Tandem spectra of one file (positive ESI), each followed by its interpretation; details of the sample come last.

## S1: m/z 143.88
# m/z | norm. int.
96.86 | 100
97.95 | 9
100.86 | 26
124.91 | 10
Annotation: Reads as inorganic or metal-containing ion. (p = 0.65).

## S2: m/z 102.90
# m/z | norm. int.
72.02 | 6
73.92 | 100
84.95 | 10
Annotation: Reads as inorganic or metal-containing ion. (p = 0.65).

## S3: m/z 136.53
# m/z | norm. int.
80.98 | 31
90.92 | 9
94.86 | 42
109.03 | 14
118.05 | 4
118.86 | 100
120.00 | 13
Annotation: Reads as inorganic or metal-containing ion. (p = 0.65).

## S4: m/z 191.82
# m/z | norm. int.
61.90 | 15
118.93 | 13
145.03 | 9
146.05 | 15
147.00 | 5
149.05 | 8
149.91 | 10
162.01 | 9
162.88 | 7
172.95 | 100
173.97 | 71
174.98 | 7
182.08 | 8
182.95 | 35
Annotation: Reads as inorganic or metal-containing ion. (p = 0.65).

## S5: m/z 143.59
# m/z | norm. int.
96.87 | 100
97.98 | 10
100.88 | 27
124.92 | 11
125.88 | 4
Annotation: Reads as inorganic or metal-containing ion. (p = 0.65).

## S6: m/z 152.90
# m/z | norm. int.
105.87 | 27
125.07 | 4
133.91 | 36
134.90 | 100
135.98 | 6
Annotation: Reads as inorganic or metal-containing ion. (p = 0.65).

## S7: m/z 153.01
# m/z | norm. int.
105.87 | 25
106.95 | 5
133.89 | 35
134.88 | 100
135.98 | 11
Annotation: Reads as inorganic or metal-containing ion. (p = 0.65).

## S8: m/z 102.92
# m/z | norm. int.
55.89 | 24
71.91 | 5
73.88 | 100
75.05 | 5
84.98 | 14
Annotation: Reads as inorganic or metal-containing ion. (p = 0.65).

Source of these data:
Organism: Streptomyces coelicolor
Instrument: LTQ FT
Preparation in this study: nanoDESI-MS directly from colonies on agar; polar and non-polar extraction solvents; LTQ FT instrument.
Study design: Streptomyces coelicolor colonies on agar were analysed by nanoDESI-MS to test the effect of an actinobacterial signaling metabolite (HYM) compared with untreated controls. Colonies were sampled over several days in polar and non-polar modes.
Time: day 2
Treatment: HYM signaling metabolite
Material: colony on agar
Method: nanoDESI-MS non-polar
Data set: Streptomyces coelicolor vs. bacterial signaling molecules
MassIVE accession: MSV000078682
